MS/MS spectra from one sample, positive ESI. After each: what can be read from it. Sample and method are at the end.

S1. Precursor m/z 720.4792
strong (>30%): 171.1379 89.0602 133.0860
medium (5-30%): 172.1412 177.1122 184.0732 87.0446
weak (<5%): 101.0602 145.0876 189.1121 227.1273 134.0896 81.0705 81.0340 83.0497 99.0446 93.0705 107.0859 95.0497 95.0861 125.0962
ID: Candidate ion formulas, none certain: C37H71NO10P+ (87% of fragment height); C39H66N3O9+ (87% of fragment height). Low-mass fragments fit 171.1379 C10H19O2+, 133.0860 C6H13O3+, 89.0602 C4H9O2+, 87.0446 C4H7O2+. Commonly read as 133.0860 (polyethylene glycol unit), 89.0602 (polyethylene glycol unit), though other structures fit. Retention time: 262 s.

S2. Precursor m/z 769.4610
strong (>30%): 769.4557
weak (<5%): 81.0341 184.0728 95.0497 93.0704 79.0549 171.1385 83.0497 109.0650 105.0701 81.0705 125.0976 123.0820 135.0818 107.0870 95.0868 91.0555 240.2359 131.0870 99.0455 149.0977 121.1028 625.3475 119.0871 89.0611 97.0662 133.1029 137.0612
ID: Low-mass fragments fit 171.1385 C10H19O2+, 109.0650 C7H9O+, 105.0701 C8H9+, 95.0497 C6H7O+, 93.0704 C7H9+, 83.0497 C5H7O+, 81.0705 C6H9+, 81.0341 C5H5O+, 79.0549 C6H7+. Retention time: 265 s.

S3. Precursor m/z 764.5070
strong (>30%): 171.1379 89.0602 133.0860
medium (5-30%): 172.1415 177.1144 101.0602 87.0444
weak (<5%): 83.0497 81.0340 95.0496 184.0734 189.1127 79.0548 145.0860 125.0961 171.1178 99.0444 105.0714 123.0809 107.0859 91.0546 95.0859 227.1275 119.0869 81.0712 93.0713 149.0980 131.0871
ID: Low-mass fragments fit 171.1379 C10H19O2+, 133.0860 C6H13O3+, 101.0602 C5H9O2+, 89.0602 C4H9O2+, 87.0444 C4H7O2+. Commonly read as 133.0860 (polyethylene glycol unit), 89.0602 (polyethylene glycol unit), though other structures fit. Retention time: 266 s.

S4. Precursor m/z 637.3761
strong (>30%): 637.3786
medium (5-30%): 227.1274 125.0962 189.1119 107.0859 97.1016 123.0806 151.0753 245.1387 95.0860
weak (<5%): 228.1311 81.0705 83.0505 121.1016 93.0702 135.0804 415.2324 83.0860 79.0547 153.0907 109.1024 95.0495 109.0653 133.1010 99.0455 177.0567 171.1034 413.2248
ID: C29H58NaO13+; most likely C29H58O13 as [M+Na]+. No structure assigned. This ion alone may not settle the call. Retention time: 267 s.
Annotated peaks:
  79.0547: C6H7+
  81.0705: C6H9+
  83.0860: C6H11+
  93.0702: C7H9+
  95.0495: C6H7O+
  95.0860: C7H11+
  97.1016: C7H13+
  107.0859: C8H11+
  109.0653: C7H9O+
  121.1016: C9H13+
  133.1010: C10H13+
  135.0804: C9H11O+
  151.0753: C9H11O2+
  153.0907: C9H13O2+
  189.1119: C9H17O4+
  227.1274: C12H19O4+
  245.1387: C12H21O5+
  637.3786: C29H58NaO13+ (precursor)

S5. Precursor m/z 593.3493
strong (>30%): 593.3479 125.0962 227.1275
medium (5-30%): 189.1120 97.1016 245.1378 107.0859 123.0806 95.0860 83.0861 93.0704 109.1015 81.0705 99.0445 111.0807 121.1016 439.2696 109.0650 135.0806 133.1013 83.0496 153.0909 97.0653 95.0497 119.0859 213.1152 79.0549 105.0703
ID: Candidate ion formulas, none certain: C36H49O7+ (100% of fragment height). Low-mass fragments fit 135.0806 C9H11O+, 133.1013 C10H13+, 121.1016 C9H13+, 119.0859 C9H11+, 111.0807 C7H11O+, 109.1015 C8H13+, 109.0650 C7H9O+, 107.0859 C8H11+, 105.0703 C8H9+, 99.0445 C5H7O2+, 97.1016 C7H13+, 97.0653 C6H9O+, 95.0860 C7H11+, 95.0497 C6H7O+, 93.0704 C7H9+, 83.0861 C6H11+, 83.0496 C5H7O+, 81.0705 C6H9+, 79.0549 C6H7+. Retention time: 268 s.

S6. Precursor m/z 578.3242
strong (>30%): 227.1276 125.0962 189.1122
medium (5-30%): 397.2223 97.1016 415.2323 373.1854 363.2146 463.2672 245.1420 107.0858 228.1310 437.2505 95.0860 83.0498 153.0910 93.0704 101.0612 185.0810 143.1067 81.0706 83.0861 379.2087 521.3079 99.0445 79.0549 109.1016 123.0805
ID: Low-mass fragments fit 143.1067 C8H15O2+, 109.1016 C8H13+, 107.0858 C8H11+, 99.0445 C5H7O2+, 97.1016 C7H13+, 95.0860 C7H11+, 93.0704 C7H9+, 83.0861 C6H11+, 83.0498 C5H7O+, 81.0706 C6H9+, 79.0549 C6H7+. Retention time: 269 s.

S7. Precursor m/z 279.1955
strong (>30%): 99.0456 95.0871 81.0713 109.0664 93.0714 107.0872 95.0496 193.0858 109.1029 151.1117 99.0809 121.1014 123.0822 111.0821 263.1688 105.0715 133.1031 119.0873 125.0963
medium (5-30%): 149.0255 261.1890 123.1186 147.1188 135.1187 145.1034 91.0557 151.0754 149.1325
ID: Low-mass fragments fit 151.1117 C10H15O+, 149.1325 C11H17+, 121.1014 C9H13+, 99.0809 C6H11O+, 95.0496 C6H7O+. Retention time: 269 s.

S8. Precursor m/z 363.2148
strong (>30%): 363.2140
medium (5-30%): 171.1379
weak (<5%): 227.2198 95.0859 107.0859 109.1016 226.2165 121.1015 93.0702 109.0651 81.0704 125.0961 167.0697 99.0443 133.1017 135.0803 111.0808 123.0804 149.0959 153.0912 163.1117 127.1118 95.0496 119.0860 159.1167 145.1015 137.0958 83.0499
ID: Best ion formula, uncertain: C19H32NaO5+. This ion alone may not settle the call. Retention time: 276 s.
Annotated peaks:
  81.0704: C6H9+
  83.0499: C5H7O+
  93.0702: C7H9+
  95.0496: C6H7O+
  95.0859: C7H11+
  99.0443: C5H7O2+
  107.0859: C8H11+
  109.0651: C7H9O+
  109.1016: C8H13+
  111.0808: C7H11O+
  119.0860: C9H11+
  121.1015: C9H13+
  127.1118: C8H15O+
  133.1017: C10H13+
  135.0803: C9H11O+
  137.0958: C9H13O+
  145.1015: C11H13+
  149.0959: C10H13O+
  153.0912: C9H13O2+
  159.1167: C12H15+
  163.1117: C11H15O+
  167.0697: C9H11O3+
  171.1379: C10H19O2+
  363.2140: C19H32NaO5+ (precursor)

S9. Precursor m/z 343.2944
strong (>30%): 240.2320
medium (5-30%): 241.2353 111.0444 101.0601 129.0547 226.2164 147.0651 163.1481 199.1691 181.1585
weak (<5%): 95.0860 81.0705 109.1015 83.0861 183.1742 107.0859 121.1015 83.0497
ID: Best ion formula, uncertain: C19H39N2O3+. Retention time: 292 s.
Annotated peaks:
  95.0860: C7H11+
  101.0601: C5H9O2+
  111.0444: C6H7O2+
  129.0547: C6H9O3+
  163.1481: C12H19+
  181.1585: C12H21O+
  199.1691: C12H23O2+
  226.2164: C14H28NO+
  240.2320: C15H30NO+

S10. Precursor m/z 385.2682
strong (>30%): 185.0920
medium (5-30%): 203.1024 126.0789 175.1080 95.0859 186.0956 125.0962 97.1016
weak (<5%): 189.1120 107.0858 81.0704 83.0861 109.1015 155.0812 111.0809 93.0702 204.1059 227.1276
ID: Candidate ion formulas, none certain: C20H37N2O5+ (91% of fragment height). Low-mass fragments fit 97.1016 C7H13+, 95.0859 C7H11+. Retention time: 292 s.

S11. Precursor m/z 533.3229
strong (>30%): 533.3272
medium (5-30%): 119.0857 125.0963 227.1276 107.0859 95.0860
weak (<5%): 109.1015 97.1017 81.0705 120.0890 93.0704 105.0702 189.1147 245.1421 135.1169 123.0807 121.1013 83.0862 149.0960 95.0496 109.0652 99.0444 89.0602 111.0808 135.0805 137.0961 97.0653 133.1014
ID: Candidate ion formulas, none certain: C29H45N2O7+ (100% of fragment height). Low-mass fragments fit 149.0960 C10H13O+, 137.0961 C9H13O+, 135.1169 C10H15+, 135.0805 C9H11O+, 133.1014 C10H13+, 121.1013 C9H13+, 119.0857 C9H11+, 111.0808 C7H11O+, 109.1015 C8H13+, 109.0652 C7H9O+, 107.0859 C8H11+, 105.0702 C8H9+, 99.0444 C5H7O2+, 97.1017 C7H13+, 97.0653 C6H9O+, 95.0860 C7H11+, 95.0496 C6H7O+, 93.0704 C7H9+, 89.0602 C4H9O2+, 83.0862 C6H11+, 81.0705 C6H9+. Commonly read as 89.0602 (polyethylene glycol unit), though other structures fit. Retention time: 293 s.

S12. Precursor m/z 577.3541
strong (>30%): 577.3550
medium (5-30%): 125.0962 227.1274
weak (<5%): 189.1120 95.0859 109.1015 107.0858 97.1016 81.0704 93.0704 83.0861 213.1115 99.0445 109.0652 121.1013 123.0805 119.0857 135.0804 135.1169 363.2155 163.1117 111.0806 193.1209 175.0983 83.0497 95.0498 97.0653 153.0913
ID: [M+Na]+ of C27H54O11; best candidate, uncertain: CCCCCCCCC(=O)OCCOCCOCCOCCOCCOCCOCCOCCOCCO. This ion alone may not settle the call. Retention time: 295 s.
Annotated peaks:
  81.0704: C6H9+
  83.0497: C5H7O+
  83.0861: C6H11+
  93.0704: C7H9+
  95.0498: C6H7O+
  95.0859: C7H11+
  97.0653: C6H9O+
  97.1016: C7H13+
  99.0445: C5H7O2+
  107.0858: C8H11+
  109.0652: C7H9O+
  109.1015: C8H13+
  111.0806: C7H11O+
  119.0857: C9H11+
  121.1013: C9H13+
  135.0804: C9H11O+
  135.1169: C10H15+
  153.0913: C9H13O2+
  163.1117: C11H15O+
  189.1120: C9H17O4+
  193.1209: C10H18NaO2+
  213.1115: C11H17O4+
  227.1274: C12H19O4+
  577.3550: C27H54NaO11+ (precursor)

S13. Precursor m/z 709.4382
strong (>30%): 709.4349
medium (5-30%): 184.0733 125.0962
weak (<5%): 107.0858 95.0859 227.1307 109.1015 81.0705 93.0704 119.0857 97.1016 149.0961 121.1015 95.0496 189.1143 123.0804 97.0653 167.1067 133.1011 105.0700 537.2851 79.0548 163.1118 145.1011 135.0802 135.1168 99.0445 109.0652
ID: Low-mass fragments fit 163.1118 C11H15O+, 149.0961 C10H13O+, 145.1011 C11H13+, 135.1168 C10H15+, 135.0802 C9H11O+, 133.1011 C10H13+, 121.1015 C9H13+, 119.0857 C9H11+, 109.1015 C8H13+, 109.0652 C7H9O+, 107.0858 C8H11+, 105.0700 C8H9+, 99.0445 C5H7O2+, 97.1016 C7H13+, 97.0653 C6H9O+, 95.0859 C7H11+, 95.0496 C6H7O+, 93.0704 C7H9+, 81.0705 C6H9+, 79.0548 C6H7+. Retention time: 296 s.

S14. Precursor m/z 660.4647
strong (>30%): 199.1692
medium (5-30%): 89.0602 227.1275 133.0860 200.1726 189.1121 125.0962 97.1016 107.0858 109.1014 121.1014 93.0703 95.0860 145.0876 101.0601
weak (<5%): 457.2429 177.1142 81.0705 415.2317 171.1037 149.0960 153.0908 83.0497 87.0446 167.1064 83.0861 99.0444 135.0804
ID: Low-mass fragments fit 133.0860 C6H13O3+, 121.1014 C9H13+, 109.1014 C8H13+, 107.0858 C8H11+, 101.0601 C5H9O2+, 97.1016 C7H13+, 95.0860 C7H11+, 93.0703 C7H9+, 89.0602 C4H9O2+. Commonly read as 133.0860 (polyethylene glycol unit), 89.0602 (polyethylene glycol unit), though other structures fit. Retention time: 297 s.

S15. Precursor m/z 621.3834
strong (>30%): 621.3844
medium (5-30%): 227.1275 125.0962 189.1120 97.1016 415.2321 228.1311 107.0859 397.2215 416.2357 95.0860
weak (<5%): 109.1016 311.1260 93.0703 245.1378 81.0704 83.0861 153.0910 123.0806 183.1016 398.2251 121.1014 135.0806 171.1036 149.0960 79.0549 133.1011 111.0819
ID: Best ion formula, uncertain: C29H58NaO12+. This ion alone may not settle the call. Retention time: 297 s.
Annotated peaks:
  79.0549: C6H7+
  81.0704: C6H9+
  83.0861: C6H11+
  93.0703: C7H9+
  95.0860: C7H11+
  97.1016: C7H13+
  107.0859: C8H11+
  109.1016: C8H13+
  121.1014: C9H13+
  133.1011: C10H13+
  135.0806: C9H11O+
  149.0960: C10H13O+
  153.0910: C9H13O2+
  183.1016: C10H15O3+
  189.1120: C9H17O4+
  227.1275: C12H19O4+
  245.1378: C12H21O5+
  415.2321: C19H36NaO8+
  621.3844: C29H58NaO12+ (precursor)

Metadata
Listed for the study as a whole: Homo sapiens, environmental samples
Acquired on: Orbitrap (Q-Exactive)
Preparation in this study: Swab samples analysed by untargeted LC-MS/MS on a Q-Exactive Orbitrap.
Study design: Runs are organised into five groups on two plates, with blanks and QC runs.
Material: swab
Accession: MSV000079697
